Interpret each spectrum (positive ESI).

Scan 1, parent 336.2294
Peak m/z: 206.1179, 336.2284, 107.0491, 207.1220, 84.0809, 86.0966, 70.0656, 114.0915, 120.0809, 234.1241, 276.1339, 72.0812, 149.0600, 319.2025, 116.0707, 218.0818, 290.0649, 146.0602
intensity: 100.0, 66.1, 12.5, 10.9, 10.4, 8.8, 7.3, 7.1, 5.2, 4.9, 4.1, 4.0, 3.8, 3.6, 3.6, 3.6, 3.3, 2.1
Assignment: Ion formula probably C18H30N3O3+. Observed at 1.4 min.
Candidates for C18H29N3O3 [M+H]+, with the chance of each: CC(=O)NCCCCNCCCNC(=O)CCc1ccc(O)cc1 (in silico), p=0.17; something else, p=0.83
Fragment ions: 70.0656 = C4H8N+; 72.0812 = C4H10N+; 84.0809 = C5H10N+; 86.0966 = C5H12N+; 107.0491 = C7H7O+; 114.0915 = C6H12NO+; 120.0809 = C8H10N+; 206.1179 = C12H16NO2+; 234.1241 = C12H16N3O2+; 336.2284 = precursor

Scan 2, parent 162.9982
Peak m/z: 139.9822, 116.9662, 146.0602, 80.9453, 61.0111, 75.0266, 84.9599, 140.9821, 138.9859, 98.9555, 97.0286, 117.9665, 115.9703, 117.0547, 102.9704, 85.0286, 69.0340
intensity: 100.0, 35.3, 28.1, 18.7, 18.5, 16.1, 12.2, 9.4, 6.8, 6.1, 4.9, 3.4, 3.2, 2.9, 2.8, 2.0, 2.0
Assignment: Reads as inorganic or metal-containing ion. Observed at 1.4 min.

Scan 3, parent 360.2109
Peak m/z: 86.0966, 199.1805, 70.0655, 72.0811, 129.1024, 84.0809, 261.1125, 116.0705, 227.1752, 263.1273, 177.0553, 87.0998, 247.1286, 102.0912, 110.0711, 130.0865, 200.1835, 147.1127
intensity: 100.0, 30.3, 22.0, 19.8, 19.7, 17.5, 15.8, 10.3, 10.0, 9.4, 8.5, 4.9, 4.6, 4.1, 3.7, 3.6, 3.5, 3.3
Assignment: C16H30N3O6+; most likely C16H29N3O6 as [M+H]+. No structure assigned. A better scan would help confirm this. Observed at 1.4 min.
Fragment ions: 70.0655 = C4H8N+; 72.0811 = C4H10N+; 84.0809 = C5H10N+; 86.0966 = C5H12N+; 102.0912 = C5H12NO+; 116.0705 = C5H10NO2+; 129.1024 = C6H13N2O+; 177.0553 = C10H9O3+; 199.1805 = C11H23N2O+; 227.1752 = C12H23N2O2+; 247.1286 = C10H19N2O5+; 263.1273 = C15H19O4+ (loss of CH11N3O2)

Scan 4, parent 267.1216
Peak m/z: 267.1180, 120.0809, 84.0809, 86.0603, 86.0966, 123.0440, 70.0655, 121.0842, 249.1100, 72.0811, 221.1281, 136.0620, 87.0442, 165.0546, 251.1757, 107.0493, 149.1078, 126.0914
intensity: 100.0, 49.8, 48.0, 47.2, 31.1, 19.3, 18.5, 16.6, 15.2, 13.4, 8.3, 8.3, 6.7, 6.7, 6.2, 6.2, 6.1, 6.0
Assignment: Low-mass fragments fit 149.1078 C9H13N2+, 120.0809 C8H10N+, 107.0493 C7H7O+, 87.0442 C4H7O2+, 86.0966 C5H12N+, 86.0603 C4H8NO+, 84.0809 C5H10N+, 72.0811 C4H10N+, 70.0655 C4H8N+. Commonly read as 120.0809 (phenylalanine immonium), 86.0966 (leucine or isoleucine immonium), 84.0809 (lysine or pipecolate immonium), though other structures fit. Formula: undetermined. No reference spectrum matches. Observed at 1.4 min.

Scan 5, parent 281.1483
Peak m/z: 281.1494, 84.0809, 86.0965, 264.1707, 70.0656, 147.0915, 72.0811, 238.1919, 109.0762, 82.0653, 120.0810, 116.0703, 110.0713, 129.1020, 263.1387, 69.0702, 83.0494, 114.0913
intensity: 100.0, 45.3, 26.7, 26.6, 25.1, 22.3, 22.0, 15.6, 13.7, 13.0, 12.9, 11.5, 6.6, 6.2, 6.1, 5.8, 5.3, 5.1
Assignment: Ion formula probably C14H21N2O4+. A better scan would help confirm this. Observed at 1.5 min.
Fragment ions: 69.0702 = C5H9+; 70.0656 = C4H8N+; 72.0811 = C4H10N+; 82.0653 = C5H8N+; 83.0494 = C5H7O+; 84.0809 = C5H10N+; 86.0965 = C5H12N+; 109.0762 = C6H9N2+; 114.0913 = C6H12NO+; 116.0703 = C5H10NO2+; 120.0810 = C8H10N+; 129.1020 = C6H13N2O+; 147.0915 = C9H11N2+; 263.1387 = C14H19N2O3+ (loss of H2O); 281.1494 = precursor

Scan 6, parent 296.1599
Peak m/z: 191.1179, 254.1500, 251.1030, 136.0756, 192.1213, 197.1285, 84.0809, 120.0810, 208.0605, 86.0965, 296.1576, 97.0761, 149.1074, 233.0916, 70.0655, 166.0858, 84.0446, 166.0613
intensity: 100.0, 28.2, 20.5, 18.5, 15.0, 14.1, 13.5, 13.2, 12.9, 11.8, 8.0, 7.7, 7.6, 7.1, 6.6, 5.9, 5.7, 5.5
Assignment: C14H22N3O4+; most likely C14H18N2O4 as [M+NH4]+. No structure assigned. Observed at 1.4 min.
Fragment ions: 70.0655 = C4H8N+; 84.0446 = C4H6NO+; 84.0809 = C5H10N+; 86.0965 = C5H12N+; 97.0761 = C5H9N2+; 120.0810 = C8H10N+; 136.0756 = C8H10NO+; 149.1074 = C9H13N2+; 166.0613 = C7H8N3O2+; 166.0858 = C9H12NO2+; 191.1179 = C11H15N2O+; 197.1285 = C10H17N2O2+ (loss of C4H5NO2); 208.0605 = C10H10NO4+ (loss of C4H12N2); 233.0916 = C12H13N2O3+ (loss of C2H9NO); 251.1030 = C12H15N2O4+ (loss of C2H7N); 254.1500 = C12H20N3O3+ (loss of C2H2O); 296.1576 = precursor

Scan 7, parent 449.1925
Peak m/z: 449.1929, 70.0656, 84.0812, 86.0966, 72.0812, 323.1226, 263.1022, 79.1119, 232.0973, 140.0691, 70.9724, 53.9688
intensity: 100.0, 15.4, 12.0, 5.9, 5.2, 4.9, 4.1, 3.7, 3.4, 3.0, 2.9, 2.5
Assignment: Low-mass fragments fit 86.0966 C5H12N+, 84.0812 C5H10N+, 72.0812 C4H10N+, 70.0656 C4H8N+. Commonly read as 86.0966 (leucine or isoleucine immonium), 84.0812 (lysine or pipecolate immonium), 70.0656 (proline immonium), though other structures fit. Formula candidates: C22H29N2O8+, score 0.28. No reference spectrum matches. Observed at 1.3 min.

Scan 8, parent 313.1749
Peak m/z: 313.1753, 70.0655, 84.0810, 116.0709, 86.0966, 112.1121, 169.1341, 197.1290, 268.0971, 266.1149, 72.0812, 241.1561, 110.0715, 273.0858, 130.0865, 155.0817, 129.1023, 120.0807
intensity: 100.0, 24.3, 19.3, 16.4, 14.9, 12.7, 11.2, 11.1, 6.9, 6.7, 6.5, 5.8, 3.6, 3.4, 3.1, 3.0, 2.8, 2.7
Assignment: Ion formula probably C15H25N2O5+. Another ion of the same compound would help confirm this. Observed at 1.4 min.
Fragment ions: 70.0655 = C4H8N+; 72.0812 = C4H10N+; 84.0810 = C5H10N+; 86.0966 = C5H12N+; 112.1121 = C7H14N+; 116.0709 = C5H10NO2+; 120.0807 = C8H10N+; 129.1023 = C6H13N2O+; 130.0865 = C6H12NO2+; 155.0817 = C7H11N2O2+; 169.1341 = C9H17N2O+; 197.1290 = C10H17N2O2+; 241.1561 = C12H21N2O3+ (loss of C3H4O2); 266.1149 = C14H18O5+•; 313.1753 = precursor

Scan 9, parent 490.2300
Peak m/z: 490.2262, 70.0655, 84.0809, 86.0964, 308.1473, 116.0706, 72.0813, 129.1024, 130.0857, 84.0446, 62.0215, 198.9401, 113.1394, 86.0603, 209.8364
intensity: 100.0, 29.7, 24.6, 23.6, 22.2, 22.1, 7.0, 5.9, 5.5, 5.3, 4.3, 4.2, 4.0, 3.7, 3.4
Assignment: Ion formula probably C22H36NO11+. A better scan would help confirm this. Observed at 1.5 min.
Candidates, with the chance of each: C=CC1C(OC2OC(CO)C(O)C(O)C2O)OC=C(C(=O)OC)C1CC(=O)OCC[N+](C)(C)C as [M]+ (in silico), p=0.09; C=C(C)CCOC(=O)CC1C(C(=O)OC)=COC(OC2OC(CO)C(O)C(O)C2O)C1=CC as [M+NH4]+, p=0.08; something else, p=0.83
Fragment ions: 70.0655 = C4H8N+; 72.0813 = C4H10N+; 84.0446 = C4H6NO+; 84.0809 = C5H10N+; 86.0603 = C4H8NO+; 86.0964 = C5H12N+; 116.0706 = C5H10NO2+; 130.0857 = C6H12NO2+; 490.2262 = precursor

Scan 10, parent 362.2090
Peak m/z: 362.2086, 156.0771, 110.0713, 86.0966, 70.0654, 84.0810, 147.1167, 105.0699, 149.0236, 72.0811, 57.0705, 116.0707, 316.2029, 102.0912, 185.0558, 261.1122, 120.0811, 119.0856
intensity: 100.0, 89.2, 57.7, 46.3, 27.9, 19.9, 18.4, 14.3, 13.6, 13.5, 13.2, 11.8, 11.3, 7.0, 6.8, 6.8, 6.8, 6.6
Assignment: Ion formula probably C19H28N3O4+. Observed at 1.3 min.
Fragment ions: 57.0705 = C4H9+; 70.0654 = C4H8N+; 72.0811 = C4H10N+; 84.0810 = C5H10N+; 86.0966 = C5H12N+; 102.0912 = C5H12NO+; 105.0699 = C8H9+; 110.0713 = C5H8N3+; 116.0707 = C5H10NO2+; 119.0856 = C9H11+; 120.0811 = C8H10N+; 147.1167 = C11H15+; 149.0236 = C8H5O3+; 156.0771 = C6H10N3O2+; 185.0558 = C7H9N2O4+; 261.1122 = C15H17O4+; 316.2029 = C18H26N3O2+ (loss of CH2O2); 362.2086 = precursor

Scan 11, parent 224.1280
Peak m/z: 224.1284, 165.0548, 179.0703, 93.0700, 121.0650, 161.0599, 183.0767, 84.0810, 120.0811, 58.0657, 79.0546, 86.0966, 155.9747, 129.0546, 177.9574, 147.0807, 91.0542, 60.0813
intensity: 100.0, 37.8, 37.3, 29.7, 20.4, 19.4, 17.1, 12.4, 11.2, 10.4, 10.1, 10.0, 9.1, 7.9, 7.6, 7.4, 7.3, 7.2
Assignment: Ion formula probably C12H18NO3+. Observed at 1.4 min.
Fragment ions: 58.0657 = C3H8N+; 60.0813 = C3H10N+; 79.0546 = C6H7+; 84.0810 = C5H10N+; 86.0966 = C5H12N+; 91.0542 = C7H7+; 93.0700 = C7H9+; 120.0811 = C8H10N+; 121.0650 = C8H9O+; 129.0546 = C6H9O3+ (loss of C6H9N); 147.0807 = C10H11O+ (loss of C2H7NO2); 161.0599 = C10H9O2+ (loss of C2H9NO); 165.0548 = C9H9O3+ (loss of C3H9N); 179.0703 = C10H11O3+ (loss of C2H7N); 224.1284 = precursor

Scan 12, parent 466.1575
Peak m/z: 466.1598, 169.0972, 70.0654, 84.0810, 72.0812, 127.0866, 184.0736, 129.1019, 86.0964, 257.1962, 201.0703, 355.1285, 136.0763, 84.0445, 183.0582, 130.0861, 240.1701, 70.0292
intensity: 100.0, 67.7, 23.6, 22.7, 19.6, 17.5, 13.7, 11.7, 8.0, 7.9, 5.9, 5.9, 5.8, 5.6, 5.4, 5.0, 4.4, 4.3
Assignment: Low-mass fragments fit 136.0763 C8H10NO+, 86.0964 C5H12N+, 84.0810 C5H10N+, 84.0445 C4H6NO+, 72.0812 C4H10N+, 70.0654 C4H8N+, 70.0292 C3H4NO+. Commonly read as 84.0810 (lysine or pipecolate immonium), 70.0654 (proline immonium), though other structures fit. Formula: undetermined. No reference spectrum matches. Observed at 1.4 min.

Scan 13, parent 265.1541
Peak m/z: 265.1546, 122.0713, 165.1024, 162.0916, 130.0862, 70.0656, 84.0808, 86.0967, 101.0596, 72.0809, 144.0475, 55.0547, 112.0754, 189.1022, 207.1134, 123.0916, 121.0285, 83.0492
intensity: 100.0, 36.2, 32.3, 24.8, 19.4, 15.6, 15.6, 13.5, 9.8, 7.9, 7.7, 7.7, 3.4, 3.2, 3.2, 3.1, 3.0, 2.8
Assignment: C14H21N2O3+; most likely C14H20N2O3 as [M+H]+. No structure assigned. Observed at 1.4 min.
Fragment ions: 55.0547 = C4H7+; 70.0656 = C4H8N+; 72.0809 = C4H10N+; 83.0492 = C5H7O+; 84.0808 = C5H10N+; 86.0967 = C5H12N+; 101.0596 = C5H9O2+; 112.0754 = C6H10NO+; 121.0285 = C7H5O2+; 123.0916 = C7H11N2+; 130.0862 = C6H12NO2+; 162.0916 = C10H12NO+; 165.1024 = C9H13N2O+; 189.1022 = C11H13N2O+ (loss of C3H8O2); 207.1134 = C11H15N2O2+ (loss of C3H6O); 265.1546 = precursor

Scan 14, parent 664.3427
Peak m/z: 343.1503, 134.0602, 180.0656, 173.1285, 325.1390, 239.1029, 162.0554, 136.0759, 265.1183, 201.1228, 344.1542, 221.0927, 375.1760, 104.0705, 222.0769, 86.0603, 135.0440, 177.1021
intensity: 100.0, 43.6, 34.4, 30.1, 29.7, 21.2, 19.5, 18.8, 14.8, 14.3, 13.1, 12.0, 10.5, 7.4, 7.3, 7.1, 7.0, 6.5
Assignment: Ion formula probably C29H46N9O9+. Another ion of the same compound would help confirm this. Observed at 1.5 min.
Fragment ions: 86.0603 = C4H8NO+; 104.0705 = C4H10NO2+; 134.0602 = C8H8NO+; 135.0440 = C8H7O2+; 136.0759 = C8H10NO+; 162.0554 = C9H8NO2+; 173.1285 = C8H17N2O2+; 177.1021 = C10H13N2O+; 180.0656 = C9H10NO3+; 201.1228 = C9H17N2O3+; 221.0927 = C11H13N2O3+; 325.1390 = C15H21N2O6+

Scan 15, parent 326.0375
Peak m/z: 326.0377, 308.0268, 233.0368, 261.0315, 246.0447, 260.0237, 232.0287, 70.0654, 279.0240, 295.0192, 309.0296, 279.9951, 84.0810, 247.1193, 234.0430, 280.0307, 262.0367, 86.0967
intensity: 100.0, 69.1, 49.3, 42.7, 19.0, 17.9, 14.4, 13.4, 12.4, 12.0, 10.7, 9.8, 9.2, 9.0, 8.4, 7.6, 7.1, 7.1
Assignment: Likely Urothion, CSc1c(C(O)CO)sc2nc3nc(N)[nH]c(=O)c3nc12 (C11H11N5O3S2, [M+H]+). Observed at 1.4 min.
Candidates for C11H11N5O3S2 [M+H]+, with the chance of each: Urothion, CSc1c(C(O)CO)sc2nc3nc(N)[nH]c(=O)c3nc12, p=0.77; something else, p=0.23
Fragment ions: 70.0654 = C4H8N+; 232.0287 = C9H6N5OS+ (loss of C2H6O2S); 246.0447 = C10H8N5OS+ (loss of CH4O2S); 260.0237 = C10H6N5O2S+ (loss of CH6OS); 261.0315 = C10H7N5O2S+•; 279.0240 = C10H9N5OS2+•; 279.9951 = C9H6N5O2S2+ (loss of C2H6O); 280.0307 = C10H10N5OS2+ (loss of CH2O2); 295.0192 = C10H9N5O2S2+•; 308.0268 = C11H10N5O2S2+ (loss of H2O); 326.0377 = precursor

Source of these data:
Organism: Mus musculus
MS platform: Q Exactive
Preparation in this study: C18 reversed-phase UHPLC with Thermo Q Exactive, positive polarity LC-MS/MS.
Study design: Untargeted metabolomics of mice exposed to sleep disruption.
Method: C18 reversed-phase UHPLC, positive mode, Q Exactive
Treatment: sleep disruption (group not specified)
Strain: C57BL/6N
Project: ONR MouseStudy
